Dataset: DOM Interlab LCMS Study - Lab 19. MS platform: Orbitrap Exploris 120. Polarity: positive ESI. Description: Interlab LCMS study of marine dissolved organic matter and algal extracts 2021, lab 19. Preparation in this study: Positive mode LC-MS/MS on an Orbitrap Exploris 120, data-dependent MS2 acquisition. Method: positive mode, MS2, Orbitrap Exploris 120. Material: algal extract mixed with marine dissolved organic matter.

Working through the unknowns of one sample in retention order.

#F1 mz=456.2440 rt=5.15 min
> pic 259.154 / 100 = C13H23O5+
> pic 203.128 / 46 = C10H19O4+
> pic 421.149 / 35
> pic 202.078 / 34
> pic 125.096 / 29 = C8H13O+
> pic 403.139 / 21
> pic 421.186 / 21
> pic 97.065 / 20 = C6H9O+
> pic 403.175 / 20
> pic 393.155 / 19
> pic 375.144 / 19
> pic 227.128 / 17 = C12H19O4+
> pic 375.181 / 15
> pic 439.160 / 15
> pic 123.080 / 14
> pic 189.112 / 11 = C9H17O4+
> pic 456.238 / 11
> pic 95.086 / 11 = C7H11+
> pic 329.138 / 10
> pic 107.086 / 10 = C8H11+
> pic 379.139 / 10
> pic 357.134 / 10
> pic 361.129 / 10
> pic 153.091 / 10 = C9H13O2+
> pic 245.138 / 10 = C12H21O5+
> pic 99.044 / 9 = C5H7O2+
> pic 97.101 / 9 = C7H13+
> pic 385.165 / 8
> pic 357.170 / 8
> pic 83.049 / 8 = C5H7O+
> pic 101.060 / 8 = C5H9O2+
> pic 439.196 / 8
> pic 343.118 / 8
> pic 125.060 / 8 = C7H9O2+
> pic 135.080 / 8 = C9H11O+
> pic 347.149 / 8
What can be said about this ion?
Likely formula C19H34O11 ([M+NH4]+, ion C19H38NO11+). A better scan would help confirm this.

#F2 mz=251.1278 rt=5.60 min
> pic 251.128 / 100 = precursor
> pic 167.070 / 13 = C9H11O3+ (loss of C5H8O)
> pic 233.117 / 11 = C14H17O3+ (loss of H2O)
> pic 202.078 / 10
> pic 59.049 / 8 = C3H7O+
> pic 209.117 / 7 = C12H17O3+ (loss of C2H2O)
> pic 205.122 / 7 = C13H17O2+ (loss of CH2O2)
> pic 191.107 / 6 = C12H15O2+ (loss of C2H4O2)
> pic 193.086 / 5 = C11H13O3+ (loss of C3H6O)
> pic 190.086 / 4
> pic 123.080 / 3
> pic 149.096 / 3 = C10H13O+
> pic 145.101 / 3 = C11H13+
> pic 173.096 / 3 = C12H13O+ (loss of C2H6O3)
> pic 177.091 / 3 = C11H13O2+ (loss of C3H6O2)
> pic 163.112 / 3 = C11H15O+ (loss of C3H4O3)
> pic 187.112 / 3 = C13H15O+ (loss of CH2O2 + H2O)
> pic 121.101 / 3
> pic 191.070 / 3 = C11H11O3+ (loss of C3H8O)
> pic 153.055 / 3 = C8H9O3+ (loss of C6H10O)
> pic 206.154 / 3
> pic 135.080 / 3 = C9H11O+
> pic 125.060 / 2 = C7H9O2+
> pic 163.075 / 2 = C10H11O2+ (loss of C4H8O2)
> pic 107.085 / 2 = C8H11+
> pic 97.065 / 2 = C6H9O+
> pic 111.044 / 2 = C6H7O2+
> pic 119.085 / 2 = C9H11+
> pic 233.154 / 2
> pic 81.070 / 2 = C6H9+
> pic 159.117 / 2 = C12H15+ (loss of C2H4O4)
> pic 205.086 / 2 = C12H13O3+ (loss of C2H6O)
> pic 177.127 / 2 = C12H17O+ (loss of C2H2O3)
> pic 189.127 / 2 = C13H17O+ (loss of CH2O3)
> pic 131.085 / 2 = C10H11+
> pic 161.096 / 2 = C11H13O+ (loss of C3H6O3)
Identity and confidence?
Likely formula C14H18O4 ([M+H]+, ion C14H19O4+).

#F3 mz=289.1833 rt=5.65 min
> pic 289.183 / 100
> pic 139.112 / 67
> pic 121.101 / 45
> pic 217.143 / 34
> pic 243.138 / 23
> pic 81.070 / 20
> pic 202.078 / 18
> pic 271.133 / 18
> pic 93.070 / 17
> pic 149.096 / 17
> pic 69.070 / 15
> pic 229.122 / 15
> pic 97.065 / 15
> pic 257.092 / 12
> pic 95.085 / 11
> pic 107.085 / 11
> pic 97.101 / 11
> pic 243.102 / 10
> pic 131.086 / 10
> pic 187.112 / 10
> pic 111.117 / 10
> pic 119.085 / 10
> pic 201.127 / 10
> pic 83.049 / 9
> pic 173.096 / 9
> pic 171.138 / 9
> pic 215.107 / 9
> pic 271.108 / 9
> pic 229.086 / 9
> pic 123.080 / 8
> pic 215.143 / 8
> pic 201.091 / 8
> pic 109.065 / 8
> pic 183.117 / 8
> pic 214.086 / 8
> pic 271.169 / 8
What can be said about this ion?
Fragments with one fitting formula: 171.138 C10H19O2+, 139.112 C9H15O+, 111.117 C8H15+, 97.101 C7H13+, 97.065 C6H9O+, 95.085 C7H11+, 83.049 C5H7O+, 81.070 C6H9+, 69.070 C5H9+. Formula: undetermined. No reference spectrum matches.

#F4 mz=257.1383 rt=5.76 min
> pic 179.107 / 100 = C11H15O2+ (loss of C2H6O3)
> pic 207.102 / 57 = C12H15O3+ (loss of CH6O2)
> pic 202.078 / 46
> pic 127.075 / 46 = C7H11O2+
> pic 161.096 / 41 = C11H13O+ (loss of C2H8O4)
> pic 113.060 / 33 = C6H9O2+
> pic 225.112 / 33 = C12H17O4+ (loss of CH4O)
> pic 189.091 / 33 = C12H13O2+ (loss of CH8O3)
> pic 197.117 / 28 = C11H17O3+ (loss of C2H4O2)
> pic 111.044 / 26 = C6H7O2+
> pic 133.101 / 25 = C10H13+
> pic 109.065 / 25 = C7H9O+
> pic 123.080 / 24
> pic 119.085 / 24 = C9H11+
> pic 99.080 / 23 = C6H11O+
> pic 151.112 / 23 = C10H15O+
> pic 137.096 / 21
> pic 193.122 / 20 = C12H17O2+ (loss of CH2O2 + H2O)
> pic 81.070 / 20 = C6H9+
> pic 257.138 / 18 = precursor
> pic 97.065 / 18 = C6H9O+
> pic 165.091 / 18 = C10H13O2+ (loss of C3H8O3)
> pic 211.133 / 18 = C12H19O3+ (loss of CH2O2)
> pic 95.086 / 18 = C7H11+
> pic 147.080 / 16 = C10H11O+
> pic 115.123 / 16
> pic 211.112 / 15
> pic 239.128 / 15 = C13H19O4+ (loss of H2O)
> pic 211.148 / 15
> pic 111.080 / 15 = C7H11O+
> pic 221.117 / 14 = C13H17O3+ (loss of 2 H2O)
> pic 107.085 / 14 = C8H11+
> pic 85.065 / 14 = C5H9O+
> pic 93.070 / 13 = C7H9+
> pic 151.075 / 13 = C9H11O2+
> pic 157.101 / 13 = C12H13+
What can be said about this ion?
Likely formula C13H20O5 ([M+H]+, ion C13H21O5+).

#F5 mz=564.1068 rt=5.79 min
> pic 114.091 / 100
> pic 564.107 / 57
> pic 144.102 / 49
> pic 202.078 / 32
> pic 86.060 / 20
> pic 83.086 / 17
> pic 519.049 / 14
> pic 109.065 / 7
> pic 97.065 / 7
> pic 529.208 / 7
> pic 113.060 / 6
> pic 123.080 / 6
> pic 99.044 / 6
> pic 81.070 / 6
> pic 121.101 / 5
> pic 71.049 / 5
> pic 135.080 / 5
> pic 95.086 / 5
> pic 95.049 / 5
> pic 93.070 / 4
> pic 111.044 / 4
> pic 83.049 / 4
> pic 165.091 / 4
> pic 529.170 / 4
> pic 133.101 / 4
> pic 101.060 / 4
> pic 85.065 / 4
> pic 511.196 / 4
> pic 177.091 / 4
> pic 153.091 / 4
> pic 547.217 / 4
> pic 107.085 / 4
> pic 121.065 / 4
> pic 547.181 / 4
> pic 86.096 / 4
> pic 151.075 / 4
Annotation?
Losses from the precursor: C2H7N to 519.049. Fragments with one fitting formula: 144.102 C7H14NO2+, 114.091 C6H12NO+, 113.060 C6H9O2+, 109.065 C7H9O+, 99.044 C5H7O2+, 97.065 C6H9O+, 86.060 C4H8NO+, 83.086 C6H11+, 81.070 C6H9+. Formula: undetermined. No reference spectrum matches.

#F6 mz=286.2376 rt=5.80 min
> pic 100.112 / 100 = C6H14N+
> pic 202.078 / 13
> pic 269.138 / 8
> pic 286.238 / 5 = precursor
> pic 109.101 / 5 = C8H13+
> pic 95.085 / 5 = C7H11+
> pic 223.133 / 5
> pic 169.086 / 4
> pic 251.128 / 4
> pic 123.080 / 4
> pic 81.070 / 4 = C6H9+
> pic 254.138 / 4
> pic 121.101 / 3
> pic 209.117 / 3
> pic 97.065 / 3
What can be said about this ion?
Ion formula probably C16H32NO3+.

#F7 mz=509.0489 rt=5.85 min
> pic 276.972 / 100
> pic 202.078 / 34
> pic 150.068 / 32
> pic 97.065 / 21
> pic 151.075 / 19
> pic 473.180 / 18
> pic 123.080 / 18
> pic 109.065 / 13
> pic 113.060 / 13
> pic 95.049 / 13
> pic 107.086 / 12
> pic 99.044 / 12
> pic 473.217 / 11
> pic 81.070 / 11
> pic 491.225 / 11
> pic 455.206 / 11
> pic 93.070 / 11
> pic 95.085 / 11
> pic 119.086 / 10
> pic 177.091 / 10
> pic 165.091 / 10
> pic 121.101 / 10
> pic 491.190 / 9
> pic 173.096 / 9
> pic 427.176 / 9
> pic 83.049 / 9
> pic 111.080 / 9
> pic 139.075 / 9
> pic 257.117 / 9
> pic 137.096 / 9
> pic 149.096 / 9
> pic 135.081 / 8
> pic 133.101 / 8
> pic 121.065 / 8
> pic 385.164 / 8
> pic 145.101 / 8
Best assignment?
Fragments with one fitting formula: 165.091 C10H13O2+, 151.075 C9H11O2+, 149.096 C10H13O+, 145.101 C11H13+, 139.075 C8H11O2+, 135.081 C9H11O+, 133.101 C10H13+, 121.065 C8H9O+, 119.086 C9H11+, 113.060 C6H9O2+, 111.080 C7H11O+, 109.065 C7H9O+, 107.086 C8H11+, 99.044 C5H7O2+, 97.065 C6H9O+, 95.085 C7H11+, 95.049 C6H7O+, 93.070 C7H9+, 83.049 C5H7O+, 81.070 C6H9+. Formula: undetermined. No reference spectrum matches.

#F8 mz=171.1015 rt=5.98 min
> pic 111.080 / 100 = C7H11O+ (loss of C2H4O2)
> pic 83.086 / 84 = C6H11+ (loss of C3H4O3)
> pic 89.071 / 43
> pic 93.070 / 33 = C7H9+ (loss of C2H6O3)
> pic 55.054 / 30 = C4H7+
> pic 125.096 / 29 = C8H13O+ (loss of CH2O2)
> pic 156.093 / 27
> pic 139.075 / 27 = C8H11O2+ (loss of CH4O)
> pic 143.085 / 26
> pic 69.070 / 25 = C5H9+
> pic 72.044 / 24
> pic 46.065 / 23
> pic 97.065 / 21 = C6H9O+ (loss of C3H6O2)
> pic 153.091 / 19 = C9H13O2+ (loss of H2O)
> pic 43.018 / 17 = C2H3O+
> pic 111.044 / 17 = C6H7O2+ (loss of C3H8O)
> pic 171.102 / 17 = precursor
> pic 107.085 / 15 = C8H11+ (loss of CH2O2 + H2O)
> pic 113.060 / 15 = C6H9O2+ (loss of C3H6O)
> pic 97.101 / 13 = C7H13+ (loss of C2H2O3)
> pic 95.085 / 11 = C7H11+ (loss of C2H4O3)
> pic 109.101 / 9 = C8H13+ (loss of CH2O3)
> pic 153.127 / 8
> pic 129.070 / 8
> pic 125.060 / 8 = C7H9O2+ (loss of C2H6O)
> pic 57.070 / 8 = C4H9+
> pic 81.070 / 8 = C6H9+ (loss of C3H6O3)
> pic 128.062 / 8
> pic 57.034 / 8 = C3H5O+
> pic 79.054 / 7 = C6H7+ (loss of C3H8O3)
> pic 83.049 / 6 = C5H7O+ (loss of C4H8O2)
> pic 67.054 / 6 = C5H7+
> pic 153.055 / 6
> pic 55.018 / 6 = C3H3O+
> pic 135.117 / 6
> pic 95.049 / 5 = C6H7O+ (loss of C3H8O2)
Best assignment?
Likely formula C9H14O3 ([M+H]+, ion C9H15O3+).

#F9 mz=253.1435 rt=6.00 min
> pic 235.217 / 100
> pic 207.138 / 58 = C13H19O2+ (loss of CH2O2)
> pic 235.133 / 52 = C14H19O3+ (loss of H2O)
> pic 217.122 / 36 = C14H17O2+ (loss of 2 H2O)
> pic 189.127 / 35 = C13H17O+ (loss of CH2O2 + H2O)
> pic 253.143 / 24 = precursor
> pic 111.044 / 23 = C6H7O2+
> pic 171.117 / 22 = C13H15+ (loss of CH6O4)
> pic 151.075 / 19 = C9H11O2+
> pic 151.123 / 17
> pic 202.078 / 15
> pic 193.122 / 15 = C12H17O2+ (loss of C2H4O2)
> pic 147.117 / 14 = C11H15+
> pic 123.080 / 13
> pic 175.112 / 13 = C12H15O+ (loss of C2H6O3)
> pic 199.112 / 13 = C14H15O+ (loss of 3 H2O)
> pic 105.070 / 13 = C8H9+
> pic 137.060 / 12 = C8H9O2+
> pic 119.085 / 12 = C9H11+
> pic 135.117 / 12 = C10H15+
> pic 97.065 / 11 = C6H9O+
> pic 161.132 / 11 = C12H17+ (loss of C2H4O4)
> pic 133.101 / 11 = C10H13+
> pic 151.112 / 11 = C10H15O+
> pic 109.065 / 10 = C7H9O+
> pic 107.085 / 10 = C8H11+
> pic 113.060 / 10 = C6H9O2+
> pic 93.070 / 10 = C7H9+
> pic 125.060 / 9 = C7H9O2+
> pic 157.101 / 9 = C12H13+ (loss of C2H8O4)
> pic 179.107 / 8 = C11H15O2+ (loss of C3H6O2)
> pic 85.028 / 8 = C4H5O2+
> pic 133.065 / 8 = C9H9O+
> pic 135.080 / 8 = C9H11O+
> pic 149.096 / 8 = C10H13O+
> pic 177.091 / 7 = C11H13O2+ (loss of C3H8O2)
What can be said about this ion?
Likely formula C14H20O4 ([M+H]+, ion C14H21O4+).

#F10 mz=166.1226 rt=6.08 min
> pic 166.123 / 100 = precursor
> pic 84.960 / 11
> pic 93.070 / 9 = C7H9+ (loss of C3H7NO)
> pic 138.128 / 9 = C9H16N+ (loss of CO)
> pic 121.101 / 7
> pic 107.085 / 7 = C8H11+ (loss of C2H5NO)
> pic 81.070 / 6 = C6H9+ (loss of C4H7NO)
> pic 138.099 / 5
> pic 96.081 / 5 = C6H10N+ (loss of C4H6O)
> pic 149.133 / 5
> pic 96.044 / 4 = C5H6NO+ (loss of C5H10)
> pic 95.086 / 4 = C7H11+ (loss of C3H5NO)
> pic 110.096 / 4 = C7H12N+ (loss of C3H4O)
> pic 120.089 / 4
> pic 82.065 / 4 = C5H8N+ (loss of C5H8O)
> pic 79.054 / 3 = C6H7+ (loss of C4H9NO)
> pic 67.054 / 3 = C5H7+ (loss of C5H9NO)
> pic 55.054 / 3 = C4H7+
> pic 110.060 / 3 = C6H8NO+ (loss of C4H8)
> pic 69.070 / 3 = C5H9+ (loss of C5H7NO)
> pic 139.075 / 2
> pic 83.086 / 2 = C6H11+ (loss of C4H5NO)
> pic 124.084 / 2
> pic 120.081 / 2 = C8H10N+ (loss of C2H6O)
> pic 123.117 / 2
> pic 149.096 / 2 = C10H13O+ (loss of NH3)
> pic 123.080 / 2
> pic 102.970 / 2
> pic 121.065 / 2 = C8H9O+ (loss of C2H7N)
> pic 84.081 / 2 = C5H10N+ (loss of C5H6O)
> pic 138.055 / 2
> pic 125.986 / 2
> pic 70.065 / 2 = C4H8N+ (loss of C6H8O)
> pic 143.997 / 2
> pic 142.978 / 1
> pic 109.101 / 1 = C8H13+ (loss of C2H3NO)
Best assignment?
Ion formula probably C10H16NO+.

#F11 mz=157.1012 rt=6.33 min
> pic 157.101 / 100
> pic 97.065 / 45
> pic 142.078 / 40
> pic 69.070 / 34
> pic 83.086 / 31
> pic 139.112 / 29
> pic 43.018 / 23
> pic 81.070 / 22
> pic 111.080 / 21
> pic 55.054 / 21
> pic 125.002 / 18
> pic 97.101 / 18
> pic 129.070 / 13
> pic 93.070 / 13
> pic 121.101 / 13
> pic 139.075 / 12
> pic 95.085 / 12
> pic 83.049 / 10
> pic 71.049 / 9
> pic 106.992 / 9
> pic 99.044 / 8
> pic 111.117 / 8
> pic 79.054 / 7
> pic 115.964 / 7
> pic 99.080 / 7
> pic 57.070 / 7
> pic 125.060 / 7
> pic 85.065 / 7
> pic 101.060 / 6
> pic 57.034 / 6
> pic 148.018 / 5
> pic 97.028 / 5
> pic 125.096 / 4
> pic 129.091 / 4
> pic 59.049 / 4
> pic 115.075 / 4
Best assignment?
The ion is C12H13+.

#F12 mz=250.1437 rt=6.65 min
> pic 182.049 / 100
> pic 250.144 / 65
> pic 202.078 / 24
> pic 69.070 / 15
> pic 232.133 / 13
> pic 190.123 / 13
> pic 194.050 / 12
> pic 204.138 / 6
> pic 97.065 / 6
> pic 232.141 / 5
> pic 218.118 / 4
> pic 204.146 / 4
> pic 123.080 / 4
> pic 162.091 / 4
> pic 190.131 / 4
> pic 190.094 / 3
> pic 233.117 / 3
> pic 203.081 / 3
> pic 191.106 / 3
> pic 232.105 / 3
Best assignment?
Ion formula probably C14H20NO3+.

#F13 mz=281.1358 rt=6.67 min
> pic 281.136 / 100 = precursor
> pic 202.078 / 16
> pic 263.248 / 11
> pic 263.164 / 11
> pic 123.080 / 10
> pic 151.075 / 6 = C9H11O2+
> pic 137.096 / 6
> pic 245.154 / 6
> pic 221.154 / 6
> pic 109.101 / 5 = C8H13+
> pic 133.101 / 5 = C10H13+
> pic 95.085 / 5 = C7H11+
> pic 221.117 / 5 = C13H17O3+ (loss of H5NaO2)
> pic 111.080 / 5 = C7H11O+
> pic 207.185 / 4
> pic 235.133 / 4
> pic 107.085 / 4 = C8H11+
> pic 203.107 / 4 = C13H15O2+ (loss of H7NaO3)
> pic 235.169 / 4
> pic 263.128 / 4
> pic 217.159 / 4
> pic 109.065 / 4 = C7H9O+
> pic 121.101 / 4
> pic 175.112 / 3 = C12H15O+
> pic 139.075 / 3 = C8H11O2+
> pic 203.143 / 3
> pic 81.070 / 3 = C6H9+
> pic 161.096 / 3 = C11H13O+
> pic 189.127 / 3 = C13H17O+ (loss of H5NaO4)
> pic 111.044 / 3 = C6H7O2+
> pic 189.091 / 3 = C12H13O2+ (loss of CH9NaO3)
> pic 119.085 / 3 = C9H11+
> pic 125.096 / 3 = C8H13O+
> pic 113.060 / 3 = C6H9O2+
> pic 159.117 / 3 = C12H15+
> pic 207.102 / 3 = C12H15O3+ (loss of CH7NaO2)
Annotation?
The ion is C13H22NaO5+. This ion alone may not settle the call.

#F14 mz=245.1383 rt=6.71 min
> pic 245.138 / 100 = precursor
> pic 202.078 / 81
> pic 121.101 / 75
> pic 163.112 / 35 = C11H15O+ (loss of CH6O4)
> pic 99.044 / 33 = C5H7O2+
> pic 139.112 / 33 = C9H15O+
> pic 227.128 / 31 = C12H19O4+ (loss of H2O)
> pic 153.091 / 30 = C9H13O2+ (loss of C3H8O3)
> pic 81.070 / 27 = C6H9+
> pic 199.112 / 23
> pic 135.117 / 22 = C10H15+
> pic 93.070 / 21 = C7H9+
> pic 145.101 / 21 = C11H13+
> pic 95.086 / 21 = C7H11+
> pic 119.085 / 20 = C9H11+
> pic 185.096 / 19
> pic 109.065 / 18 = C7H9O+
> pic 181.122 / 17 = C11H17O2+ (loss of CH2O2 + H2O)
> pic 171.117 / 16
> pic 227.107 / 16
> pic 217.122 / 15
> pic 199.148 / 15
> pic 111.117 / 15 = C8H15+
> pic 101.060 / 14 = C5H9O2+
> pic 137.096 / 14
> pic 157.101 / 14
> pic 107.085 / 13 = C8H11+
> pic 185.133 / 13
> pic 79.054 / 13 = C6H7+
> pic 175.112 / 12
> pic 135.080 / 12 = C9H11O+
> pic 143.086 / 12 = C11H11+
> pic 83.086 / 11 = C6H11+
> pic 97.065 / 11 = C6H9O+
> pic 203.107 / 11
> pic 85.065 / 11 = C5H9O+
What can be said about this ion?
Likely formula C12H20O5 ([M+H]+, ion C12H21O5+).

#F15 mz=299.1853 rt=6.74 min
> pic 257.128 / 100
> pic 229.133 / 95
> pic 271.144 / 74
> pic 245.154 / 71 = C16H21O2+ (loss of 3 H2O)
> pic 109.101 / 70 = C8H13+
> pic 137.096 / 66
> pic 235.169 / 52 = C15H23O2+ (loss of CH2O2 + H2O)
> pic 263.164 / 47 = C16H23O3+ (loss of 2 H2O)
> pic 281.175 / 43 = C16H25O4+ (loss of H2O)
> pic 125.096 / 41 = C8H13O+
> pic 202.078 / 40
> pic 253.180 / 40 = C15H25O3+ (loss of CH2O2)
> pic 299.184 / 38 = precursor
> pic 155.107 / 37 = C9H15O2+
> pic 107.085 / 36 = C8H11+
> pic 135.080 / 34 = C9H11O+
> pic 95.086 / 31 = C7H11+
> pic 123.080 / 29
> pic 111.044 / 29 = C6H7O2+
> pic 158.118 / 28
> pic 127.075 / 27 = C7H11O2+
> pic 83.086 / 27 = C6H11+
> pic 193.159 / 27 = C13H21O+
> pic 97.065 / 25 = C6H9O+
> pic 109.065 / 23 = C7H9O+
> pic 217.159 / 23 = C15H21O+ (loss of CH6O4)
> pic 113.060 / 23 = C6H9O2+
> pic 153.091 / 22 = C9H13O2+
> pic 119.085 / 22 = C9H11+
> pic 111.080 / 22 = C7H11O+
> pic 255.149 / 21
> pic 121.101 / 21
> pic 81.070 / 20 = C6H9+
> pic 207.138 / 20 = C13H19O2+ (loss of C3H8O3)
> pic 133.101 / 19 = C10H13+
> pic 169.086 / 17 = C9H13O3+
What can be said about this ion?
The ion is C16H27O5+.

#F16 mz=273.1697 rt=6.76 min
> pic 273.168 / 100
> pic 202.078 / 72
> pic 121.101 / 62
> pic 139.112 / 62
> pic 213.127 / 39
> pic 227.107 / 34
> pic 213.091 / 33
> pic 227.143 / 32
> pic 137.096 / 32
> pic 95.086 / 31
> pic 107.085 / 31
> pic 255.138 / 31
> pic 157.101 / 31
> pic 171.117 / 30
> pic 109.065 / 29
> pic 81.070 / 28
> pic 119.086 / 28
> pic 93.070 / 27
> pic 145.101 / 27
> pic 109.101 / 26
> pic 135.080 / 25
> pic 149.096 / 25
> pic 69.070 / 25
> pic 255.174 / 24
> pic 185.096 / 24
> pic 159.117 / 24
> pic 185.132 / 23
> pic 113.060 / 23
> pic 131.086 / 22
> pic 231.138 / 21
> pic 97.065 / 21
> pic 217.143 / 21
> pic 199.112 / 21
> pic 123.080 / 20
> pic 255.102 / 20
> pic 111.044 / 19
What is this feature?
Fragments with one fitting formula: 139.112 C9H15O+, 113.060 C6H9O2+, 111.044 C6H7O2+, 109.101 C8H13+, 109.065 C7H9O+, 107.085 C8H11+, 97.065 C6H9O+, 95.086 C7H11+, 93.070 C7H9+, 81.070 C6H9+, 69.070 C5H9+. Formula: undetermined. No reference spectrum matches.
